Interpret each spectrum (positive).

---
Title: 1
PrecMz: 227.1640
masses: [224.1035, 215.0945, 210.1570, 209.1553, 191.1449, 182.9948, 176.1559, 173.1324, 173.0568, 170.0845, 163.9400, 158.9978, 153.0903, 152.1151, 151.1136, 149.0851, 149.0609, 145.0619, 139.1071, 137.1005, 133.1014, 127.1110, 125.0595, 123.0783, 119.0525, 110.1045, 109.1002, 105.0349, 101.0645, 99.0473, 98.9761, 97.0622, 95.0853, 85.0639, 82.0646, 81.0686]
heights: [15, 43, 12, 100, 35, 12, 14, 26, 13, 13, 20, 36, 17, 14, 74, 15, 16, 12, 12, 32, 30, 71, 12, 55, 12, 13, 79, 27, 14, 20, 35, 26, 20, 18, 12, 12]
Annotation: The ion is C13H23O3+. Much of the strong signal is not assigned to this ion. Eluted at 3.0 min.

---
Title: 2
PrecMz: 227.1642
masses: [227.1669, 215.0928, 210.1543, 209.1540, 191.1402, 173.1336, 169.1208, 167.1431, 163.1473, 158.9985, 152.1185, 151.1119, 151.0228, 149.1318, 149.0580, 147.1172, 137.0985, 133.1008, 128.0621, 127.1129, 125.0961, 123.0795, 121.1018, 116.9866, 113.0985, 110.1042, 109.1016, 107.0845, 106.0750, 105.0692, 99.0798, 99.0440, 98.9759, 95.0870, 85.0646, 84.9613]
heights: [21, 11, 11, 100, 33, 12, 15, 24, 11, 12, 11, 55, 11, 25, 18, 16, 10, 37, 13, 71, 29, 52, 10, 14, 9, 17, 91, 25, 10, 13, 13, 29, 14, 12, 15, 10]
assignment: [null, null, null, "C13H21O2+", null, null, null, "C11H19O+", "C12H19+", null, null, "C10H15O+", null, "C11H17+", null, "C11H15+", null, "C10H13+", null, null, "C8H13O+", "C8H11O+", "C9H13+", null, null, null, "C8H13+", "C8H11+", null, "C8H9+", "C6H11O+", "C5H7O2+", null, null, "C5H9O+", null]
Annotation: Ion C13H23O3+, likely [M+H]+ of C13H22O3; structure open. Eluted at 3.0 min.
Possible structures for C13H22O3 [M+H]+ (probability): 6,6-dimethyl-2,5,10-undecanetrione, CC(=O)CCCC(C)(C)C(=O)CCC(C)=O: 0.19 | other: 0.81

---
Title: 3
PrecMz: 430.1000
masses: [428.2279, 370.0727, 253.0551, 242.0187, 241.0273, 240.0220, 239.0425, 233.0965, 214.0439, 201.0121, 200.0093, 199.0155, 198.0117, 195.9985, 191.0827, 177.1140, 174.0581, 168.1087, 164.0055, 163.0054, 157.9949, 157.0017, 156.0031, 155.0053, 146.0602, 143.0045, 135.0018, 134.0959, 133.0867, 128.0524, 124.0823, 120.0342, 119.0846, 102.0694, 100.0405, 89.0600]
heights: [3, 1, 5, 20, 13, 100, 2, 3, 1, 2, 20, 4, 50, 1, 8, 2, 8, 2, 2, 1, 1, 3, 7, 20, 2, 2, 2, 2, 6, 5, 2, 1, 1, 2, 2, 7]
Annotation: By mass alone: 89.0600 C4H9O2+. Eluted at 3.0 min.

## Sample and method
Species: Homo sapiens
Mass spectrometer: maXis
Sample metadata: clinical group: vaginal birth; treatment: antibiotic use within <1 week; extract: 90% EtOH; material: stool
Title: CMI - UVA Fecal Metabolomics Longitudinal Dataset
Keywords: CMI, GNPS, Fecal, Metabolomics
Repository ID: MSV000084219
